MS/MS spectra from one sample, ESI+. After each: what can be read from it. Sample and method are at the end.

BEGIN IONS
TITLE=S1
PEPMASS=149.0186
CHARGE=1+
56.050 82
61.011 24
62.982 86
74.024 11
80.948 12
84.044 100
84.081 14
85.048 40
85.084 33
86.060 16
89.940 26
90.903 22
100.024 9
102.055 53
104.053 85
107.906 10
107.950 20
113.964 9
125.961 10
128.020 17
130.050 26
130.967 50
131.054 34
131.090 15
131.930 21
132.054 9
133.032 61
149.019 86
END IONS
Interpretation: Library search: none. Formula: undetermined. Fragments with one fitting formula: 74.024 C2H4NO2+. It comes off at 0.4 min.

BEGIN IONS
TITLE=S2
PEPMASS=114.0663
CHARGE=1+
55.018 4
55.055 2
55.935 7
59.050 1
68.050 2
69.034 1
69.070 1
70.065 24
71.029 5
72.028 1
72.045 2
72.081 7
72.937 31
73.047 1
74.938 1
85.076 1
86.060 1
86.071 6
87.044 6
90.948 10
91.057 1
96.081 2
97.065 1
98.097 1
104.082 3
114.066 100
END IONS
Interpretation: Ion formula probably C4H8N3O+. It comes off at 0.4 min.

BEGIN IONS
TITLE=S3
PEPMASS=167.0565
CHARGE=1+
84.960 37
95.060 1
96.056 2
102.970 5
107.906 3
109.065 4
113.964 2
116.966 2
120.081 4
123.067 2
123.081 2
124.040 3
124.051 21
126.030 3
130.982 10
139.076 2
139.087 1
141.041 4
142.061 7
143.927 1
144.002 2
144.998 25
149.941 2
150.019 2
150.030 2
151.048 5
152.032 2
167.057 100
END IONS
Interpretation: Likely formula C6H6N4O2 ([M+H]+, ion C6H7N4O2+). It comes off at 0.4 min.

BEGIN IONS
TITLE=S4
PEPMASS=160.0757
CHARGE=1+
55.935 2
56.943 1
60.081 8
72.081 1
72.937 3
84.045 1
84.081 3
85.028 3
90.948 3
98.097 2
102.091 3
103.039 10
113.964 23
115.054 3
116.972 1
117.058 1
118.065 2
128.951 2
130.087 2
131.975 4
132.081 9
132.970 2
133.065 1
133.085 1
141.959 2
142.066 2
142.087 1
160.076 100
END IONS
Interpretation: Likely formula C10H9NO ([M+H]+, ion C10H10NO+). It comes off at 0.5 min.

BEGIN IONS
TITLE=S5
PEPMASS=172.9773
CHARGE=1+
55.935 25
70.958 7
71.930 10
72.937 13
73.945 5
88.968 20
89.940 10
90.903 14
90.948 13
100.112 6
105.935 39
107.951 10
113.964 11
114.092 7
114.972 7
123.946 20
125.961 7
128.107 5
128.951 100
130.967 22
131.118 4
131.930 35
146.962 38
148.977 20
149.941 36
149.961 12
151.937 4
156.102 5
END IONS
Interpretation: Reads as inorganic or metal-containing ion. Confidence 0.80. It comes off at 0.5 min.

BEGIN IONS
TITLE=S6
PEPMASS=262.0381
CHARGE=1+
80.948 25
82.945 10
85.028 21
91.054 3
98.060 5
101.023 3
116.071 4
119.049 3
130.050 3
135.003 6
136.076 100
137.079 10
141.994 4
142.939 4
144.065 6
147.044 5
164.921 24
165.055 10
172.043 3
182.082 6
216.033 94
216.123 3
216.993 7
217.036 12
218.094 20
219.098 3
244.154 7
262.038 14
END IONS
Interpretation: [M+H]+ of C9H11NO6S; best candidate, uncertain: tyrosine O-sulfate, NC(Cc1ccc(OS(=O)(=O)O)cc1)C(=O)O. Class: Carboxylic acids and derivatives. Confidence 0.67. It comes off at 0.5 min.
Ranked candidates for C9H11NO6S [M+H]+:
0.67 tyrosine O-sulfate, NC(Cc1ccc(OS(=O)(=O)O)cc1)C(=O)O
0.07 N-sulfotyrosine, O=C(O)C(Cc1ccc(O)cc1)NS(=O)(=O)O
0.26 something else
Peak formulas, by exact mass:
262.038 precursor
216.033 C8H10NO4S+ loss of CH2O2
182.082 C9H12NO3+ loss of SO3
165.055 C9H9O3+ loss of H3NO3S
144.065 C6H10NO3+
136.076 C8H10NO+
98.060 C5H8NO+
85.028 C4H5O2+

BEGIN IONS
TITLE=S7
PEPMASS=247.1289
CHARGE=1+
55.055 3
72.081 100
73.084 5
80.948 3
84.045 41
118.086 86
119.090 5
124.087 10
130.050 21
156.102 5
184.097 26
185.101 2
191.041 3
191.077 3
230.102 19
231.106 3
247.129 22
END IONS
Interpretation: [M+H]+ of C10H18N2O5, probably gamma-glutamylvaline, CC(C)C(NC(=O)CCC(N)C(=O)O)C(=O)O. Class: Carboxylic acids and derivatives. Confidence 0.70. It comes off at 0.5 min.
Ranked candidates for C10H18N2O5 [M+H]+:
0.70 gamma-glutamylvaline, CC(C)C(NC(=O)CCC(N)C(=O)O)C(=O)O
0.04 2-amino-5-[[(1S)-1-carboxybutyl]amino]-5-oxopentanoic acid, CCCC(NC(=O)CCC(N)C(=O)O)C(=O)O
0.26 something else
Peak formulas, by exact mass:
247.129 precursor
230.102 C10H16NO5+ loss of NH3
184.097 C9H14NO3+ loss of CH5NO2
156.102 C8H14NO2+ loss of C2H5NO3
130.050 C5H8NO3+
118.086 C5H12NO2+
84.045 C4H6NO+
72.081 C4H10N+ valine immonium

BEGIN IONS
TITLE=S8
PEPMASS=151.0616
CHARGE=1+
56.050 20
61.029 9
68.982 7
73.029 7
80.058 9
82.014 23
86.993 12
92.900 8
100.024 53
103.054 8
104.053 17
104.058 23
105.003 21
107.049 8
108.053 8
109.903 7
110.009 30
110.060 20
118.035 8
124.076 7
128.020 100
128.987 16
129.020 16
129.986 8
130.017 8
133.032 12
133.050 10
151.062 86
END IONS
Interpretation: Ion formula probably C5H12NO2S+. The selected precursor is its M+1 isotope peak. It comes off at 0.5 min.

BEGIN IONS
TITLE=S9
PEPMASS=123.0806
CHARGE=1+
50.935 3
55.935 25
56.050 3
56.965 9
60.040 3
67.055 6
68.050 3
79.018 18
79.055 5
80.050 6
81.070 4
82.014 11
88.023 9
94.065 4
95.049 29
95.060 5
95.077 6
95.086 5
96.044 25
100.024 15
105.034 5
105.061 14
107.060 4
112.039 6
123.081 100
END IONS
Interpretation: Likely formula C8H10O ([M+H]+, ion C8H11O+). It comes off at 0.5 min.

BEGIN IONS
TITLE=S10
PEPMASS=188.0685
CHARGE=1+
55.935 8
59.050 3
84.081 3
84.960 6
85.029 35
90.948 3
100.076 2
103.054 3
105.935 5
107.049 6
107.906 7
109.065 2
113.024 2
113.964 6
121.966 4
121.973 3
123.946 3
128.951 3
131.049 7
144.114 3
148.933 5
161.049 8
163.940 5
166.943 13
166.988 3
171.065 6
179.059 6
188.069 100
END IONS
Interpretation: Ion formula C9H11NNaO2+; adduct and structure open. This ion alone may not settle the call. It comes off at 0.5 min.

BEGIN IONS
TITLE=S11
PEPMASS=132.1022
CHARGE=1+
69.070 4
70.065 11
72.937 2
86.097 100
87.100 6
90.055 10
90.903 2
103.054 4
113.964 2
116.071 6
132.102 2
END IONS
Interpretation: [M+H]+ of C6H13NO2; a weak lead is Leucine, CC(C)CC(N)C(=O)O or something close to it. Class: Carboxylic acids and derivatives. Confidence 0.69. It comes off at 0.5 min.
Ranked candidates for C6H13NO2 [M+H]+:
0.69 Leucine, CC(C)CC(N)C(=O)O
0.03 Isoleucine, CCC(C)C(N)C(=O)O
0.28 something else
Peak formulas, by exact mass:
132.102 precursor
116.071 C5H10NO2+ loss of CH4
90.055 C3H8NO2+ loss of C3H6
86.097 C5H12N+ loss of CH2O2
70.065 C4H8N+ loss of C2H6O2

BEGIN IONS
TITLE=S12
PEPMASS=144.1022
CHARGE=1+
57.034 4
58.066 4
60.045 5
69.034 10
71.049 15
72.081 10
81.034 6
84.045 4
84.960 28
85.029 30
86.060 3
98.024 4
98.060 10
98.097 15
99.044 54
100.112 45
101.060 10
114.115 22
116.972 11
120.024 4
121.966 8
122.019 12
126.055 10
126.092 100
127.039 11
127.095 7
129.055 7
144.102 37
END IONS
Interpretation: Ion formula probably C7H14NO2+. Confidence 0.74. It comes off at 0.5 min.
Peak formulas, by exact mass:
144.102 precursor
126.092 C7H12NO+ loss of H2O
101.060 C5H9O2+ loss of C2H5N
100.112 C6H14N+ loss of CO2
99.044 C5H7O2+ loss of C2H7N
98.097 C6H12N+ loss of CH2O2
98.060 C5H8NO+ loss of C2H6O
85.029 C4H5O2+ loss of C3H9N
81.034 C5H5O+ loss of C2H9NO
72.081 C4H10N+ loss of C3H4O2
71.049 C4H7O+ loss of C3H7NO
69.034 C4H5O+ loss of C3H9NO
60.045 C2H6NO+ loss of C5H8O
58.066 C3H8N+ loss of C4H6O2
57.034 C3H5O+ loss of C4H9NO

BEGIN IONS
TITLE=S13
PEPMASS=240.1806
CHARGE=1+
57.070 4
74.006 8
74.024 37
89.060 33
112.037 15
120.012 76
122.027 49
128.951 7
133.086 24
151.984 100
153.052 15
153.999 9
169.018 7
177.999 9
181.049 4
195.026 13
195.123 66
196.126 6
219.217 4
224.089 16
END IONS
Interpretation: Ion formula probably C10H26NO5+. Some main peaks are unassigned, so the spectrum may be mixed. It comes off at 0.6 min.

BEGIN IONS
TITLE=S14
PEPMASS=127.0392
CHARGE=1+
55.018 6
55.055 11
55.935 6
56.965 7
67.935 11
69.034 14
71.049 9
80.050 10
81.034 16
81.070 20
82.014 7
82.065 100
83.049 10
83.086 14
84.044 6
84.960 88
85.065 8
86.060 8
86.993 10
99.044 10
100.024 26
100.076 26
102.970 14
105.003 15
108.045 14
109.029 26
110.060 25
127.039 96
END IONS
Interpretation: Ion formula probably C6H7O3+. This scan alone may not settle the call. Some main peaks are unassigned, so the spectrum may be mixed. It comes off at 0.6 min.

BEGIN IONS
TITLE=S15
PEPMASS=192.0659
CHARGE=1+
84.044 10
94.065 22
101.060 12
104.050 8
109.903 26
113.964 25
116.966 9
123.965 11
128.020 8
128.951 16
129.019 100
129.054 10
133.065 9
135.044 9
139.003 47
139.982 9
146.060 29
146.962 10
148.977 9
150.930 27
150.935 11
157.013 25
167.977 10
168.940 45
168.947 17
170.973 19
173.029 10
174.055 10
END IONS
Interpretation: Ion formula C10H10NO3+; adduct and structure open. This scan alone may not settle the call. Some main peaks are unassigned, so the spectrum may be mixed. It comes off at 0.6 min.

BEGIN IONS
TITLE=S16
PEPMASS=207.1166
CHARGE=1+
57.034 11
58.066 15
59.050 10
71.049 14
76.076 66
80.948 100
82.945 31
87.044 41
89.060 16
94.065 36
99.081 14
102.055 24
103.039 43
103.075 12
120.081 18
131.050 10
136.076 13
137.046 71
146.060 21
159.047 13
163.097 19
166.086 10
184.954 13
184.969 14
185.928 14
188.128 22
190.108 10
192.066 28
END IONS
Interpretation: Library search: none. Formula: undetermined. Fragments with one fitting formula: 103.075 C5H11O2+, 102.055 C4H8NO2+, 99.081 C6H11O+, 89.060 C4H9O2+, 87.044 C4H7O2+, 76.076 C3H10NO+, 71.049 C4H7O+, 59.050 C3H7O+, 58.066 C3H8N+, 57.034 C3H5O+. Possible markers: 89.060 (polyethylene glycol unit). It comes off at 0.6 min.

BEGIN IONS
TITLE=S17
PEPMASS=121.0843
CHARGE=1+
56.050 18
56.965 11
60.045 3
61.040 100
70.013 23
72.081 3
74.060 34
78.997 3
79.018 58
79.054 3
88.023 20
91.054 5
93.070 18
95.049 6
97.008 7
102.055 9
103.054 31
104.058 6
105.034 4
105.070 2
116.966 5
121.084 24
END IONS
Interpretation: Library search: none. Formula: undetermined. Fragments with one fitting formula: 74.060 C3H8NO+. It comes off at 0.6 min.

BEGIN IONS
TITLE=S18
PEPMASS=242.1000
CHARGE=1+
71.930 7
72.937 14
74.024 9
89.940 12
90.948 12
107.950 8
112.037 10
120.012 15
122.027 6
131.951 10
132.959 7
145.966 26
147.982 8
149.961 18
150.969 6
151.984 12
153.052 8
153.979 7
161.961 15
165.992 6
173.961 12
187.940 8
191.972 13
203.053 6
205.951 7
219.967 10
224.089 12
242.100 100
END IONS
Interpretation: Ion formula probably C9H17NNaO5+. Some main peaks are unassigned, so the spectrum may be mixed. It comes off at 0.6 min.

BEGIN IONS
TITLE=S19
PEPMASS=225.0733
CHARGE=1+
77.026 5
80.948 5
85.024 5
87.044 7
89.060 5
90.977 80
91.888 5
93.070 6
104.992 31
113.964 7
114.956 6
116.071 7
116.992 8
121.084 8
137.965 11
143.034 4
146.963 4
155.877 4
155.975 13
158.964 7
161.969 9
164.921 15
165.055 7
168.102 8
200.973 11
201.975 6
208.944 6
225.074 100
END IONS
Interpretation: Ion formula probably C9H14NaO5+. This ion alone may not settle the call. Some main peaks are unassigned, so the spectrum may be mixed. It comes off at 0.6 min.

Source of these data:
Sample origin: Homo sapiens
MS platform: Q Exactive
Study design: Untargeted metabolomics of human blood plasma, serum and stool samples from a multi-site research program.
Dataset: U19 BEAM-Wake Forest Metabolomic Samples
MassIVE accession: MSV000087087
